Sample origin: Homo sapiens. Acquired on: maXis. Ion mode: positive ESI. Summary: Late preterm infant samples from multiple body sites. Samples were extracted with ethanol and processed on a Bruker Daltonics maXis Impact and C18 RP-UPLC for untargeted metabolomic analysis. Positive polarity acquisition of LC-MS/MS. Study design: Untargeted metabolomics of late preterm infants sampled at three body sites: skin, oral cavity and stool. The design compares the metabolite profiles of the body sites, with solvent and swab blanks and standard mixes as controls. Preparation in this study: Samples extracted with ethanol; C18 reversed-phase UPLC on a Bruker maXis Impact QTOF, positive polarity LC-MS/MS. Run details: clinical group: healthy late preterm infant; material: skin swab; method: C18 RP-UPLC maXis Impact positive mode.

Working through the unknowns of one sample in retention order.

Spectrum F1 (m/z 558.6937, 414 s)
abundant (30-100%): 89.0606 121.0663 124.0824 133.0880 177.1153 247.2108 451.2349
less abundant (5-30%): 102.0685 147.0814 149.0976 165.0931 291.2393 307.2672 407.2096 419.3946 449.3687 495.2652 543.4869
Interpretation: Low-mass fragments fit 89.0606 C4H9O2+. Often a marker: 89.0606 (polyethylene glycol unit); isomers are possible.

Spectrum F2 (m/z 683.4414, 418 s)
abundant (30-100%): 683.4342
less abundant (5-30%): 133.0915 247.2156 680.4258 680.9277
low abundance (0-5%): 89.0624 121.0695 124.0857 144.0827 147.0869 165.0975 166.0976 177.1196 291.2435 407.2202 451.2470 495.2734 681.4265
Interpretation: Best ion formula, uncertain: C35H64NaO11+. A better scan would help confirm this.

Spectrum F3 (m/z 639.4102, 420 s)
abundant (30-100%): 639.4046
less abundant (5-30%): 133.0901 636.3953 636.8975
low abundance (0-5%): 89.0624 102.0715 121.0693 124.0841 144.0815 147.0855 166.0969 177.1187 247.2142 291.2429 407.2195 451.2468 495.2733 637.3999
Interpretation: Best ion formula, uncertain: C33H60NaO10+. A better scan would help confirm this.

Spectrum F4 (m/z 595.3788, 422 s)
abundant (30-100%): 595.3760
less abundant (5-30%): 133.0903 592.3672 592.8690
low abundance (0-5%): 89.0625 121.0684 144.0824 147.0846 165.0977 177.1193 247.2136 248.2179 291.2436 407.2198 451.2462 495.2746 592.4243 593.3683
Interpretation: Best ion formula, uncertain: C31H56NaO9+. A better scan would help confirm this.

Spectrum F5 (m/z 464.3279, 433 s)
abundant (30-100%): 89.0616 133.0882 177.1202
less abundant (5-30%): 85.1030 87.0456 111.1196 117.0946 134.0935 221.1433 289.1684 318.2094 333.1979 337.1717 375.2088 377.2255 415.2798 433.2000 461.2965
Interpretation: Low-mass fragments fit 89.0616 C4H9O2+, 87.0456 C4H7O2+, 85.1030 C6H13+. Often a marker: 89.0616 (polyethylene glycol unit); isomers are possible.

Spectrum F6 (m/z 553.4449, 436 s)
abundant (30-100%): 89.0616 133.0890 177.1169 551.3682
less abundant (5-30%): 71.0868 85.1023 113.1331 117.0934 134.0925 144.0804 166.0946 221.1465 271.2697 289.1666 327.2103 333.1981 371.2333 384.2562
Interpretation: Best ion formula, uncertain: C28H61N2O8+. Another ion of the same compound would help confirm this. Estimated probability 0.81.
Fragment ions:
  71.0868 C5H11+
  85.1023 C6H13+
  113.1331 C8H17+
  144.0804 C10H10N+
  289.1666 C14H25O6+
  327.2103 C13H31N2O7+
  384.2562 C17H38NO8+

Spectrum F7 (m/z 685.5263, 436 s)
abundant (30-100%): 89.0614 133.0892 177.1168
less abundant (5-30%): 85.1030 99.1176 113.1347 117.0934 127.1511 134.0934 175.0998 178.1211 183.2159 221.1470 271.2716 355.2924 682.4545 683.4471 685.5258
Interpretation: Low-mass fragments fit 99.1176 C7H15+, 89.0614 C4H9O2+, 85.1030 C6H13+. Often a marker: 89.0614 (polyethylene glycol unit); isomers are possible.

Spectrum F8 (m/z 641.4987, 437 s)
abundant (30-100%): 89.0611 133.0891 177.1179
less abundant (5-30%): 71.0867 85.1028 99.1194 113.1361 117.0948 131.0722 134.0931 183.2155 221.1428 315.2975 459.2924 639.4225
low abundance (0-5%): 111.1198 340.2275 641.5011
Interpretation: Low-mass fragments fit 89.0611 C4H9O2+, 85.1028 C6H13+, 71.0867 C5H11+. Often a marker: 89.0611 (polyethylene glycol unit); isomers are possible.

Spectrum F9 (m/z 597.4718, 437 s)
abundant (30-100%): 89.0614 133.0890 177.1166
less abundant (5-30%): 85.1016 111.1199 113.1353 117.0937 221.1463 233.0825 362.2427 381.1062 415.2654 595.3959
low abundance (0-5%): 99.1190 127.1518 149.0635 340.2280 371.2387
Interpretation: Low-mass fragments fit 89.0614 C4H9O2+, 85.1016 C6H13+. Often a marker: 89.0614 (polyethylene glycol unit); isomers are possible.

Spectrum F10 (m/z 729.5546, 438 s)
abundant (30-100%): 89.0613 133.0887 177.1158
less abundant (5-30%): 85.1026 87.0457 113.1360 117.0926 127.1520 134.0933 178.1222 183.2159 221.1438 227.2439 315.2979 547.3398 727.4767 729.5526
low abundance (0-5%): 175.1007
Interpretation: Low-mass fragments fit 89.0613 C4H9O2+, 87.0457 C4H7O2+, 85.1026 C6H13+. Often a marker: 89.0613 (polyethylene glycol unit); isomers are possible.

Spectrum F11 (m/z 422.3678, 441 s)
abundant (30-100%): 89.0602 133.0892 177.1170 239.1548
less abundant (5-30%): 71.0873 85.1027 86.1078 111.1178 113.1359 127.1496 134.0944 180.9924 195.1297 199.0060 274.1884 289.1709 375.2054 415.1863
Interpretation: Low-mass fragments fit 127.1496 C9H19+, 111.1178 C8H15+, 89.0602 C4H9O2+, 85.1027 C6H13+, 71.0873 C5H11+. Often a marker: 89.0602 (polyethylene glycol unit); isomers are possible.

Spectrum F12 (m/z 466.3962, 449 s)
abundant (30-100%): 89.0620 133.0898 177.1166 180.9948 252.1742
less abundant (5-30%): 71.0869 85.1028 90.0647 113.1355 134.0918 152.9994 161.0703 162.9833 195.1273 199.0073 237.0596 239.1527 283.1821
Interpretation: Low-mass fragments fit 85.1028 C6H13+, 71.0869 C5H11+.

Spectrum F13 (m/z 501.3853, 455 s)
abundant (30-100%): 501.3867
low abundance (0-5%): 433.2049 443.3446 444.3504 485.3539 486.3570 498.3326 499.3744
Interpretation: Ranked ion formulas (unconfirmed): C34H49N2O+, score 0.15.

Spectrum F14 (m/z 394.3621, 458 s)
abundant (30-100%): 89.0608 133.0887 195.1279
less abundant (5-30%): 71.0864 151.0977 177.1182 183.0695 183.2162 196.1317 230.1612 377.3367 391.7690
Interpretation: Mass differences fit NH3 to 377.3367. Low-mass fragments fit 89.0608 C4H9O2+, 71.0864 C5H11+. Often a marker: 89.0608 (polyethylene glycol unit); isomers are possible.

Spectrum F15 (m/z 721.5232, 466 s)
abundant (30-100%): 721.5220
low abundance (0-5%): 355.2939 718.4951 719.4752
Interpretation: Best ion formula, uncertain: C40H74NaO9+. Another ion of the same compound would help confirm this.
